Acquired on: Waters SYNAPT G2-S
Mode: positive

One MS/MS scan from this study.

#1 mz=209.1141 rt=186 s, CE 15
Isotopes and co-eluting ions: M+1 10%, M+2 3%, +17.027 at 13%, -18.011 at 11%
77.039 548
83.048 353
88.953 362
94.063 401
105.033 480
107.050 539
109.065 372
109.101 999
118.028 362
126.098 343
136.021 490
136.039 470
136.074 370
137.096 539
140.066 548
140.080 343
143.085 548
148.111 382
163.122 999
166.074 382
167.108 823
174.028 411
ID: Low-mass fragments fit 163.122 C10H15N2+, 109.101 C8H13+.
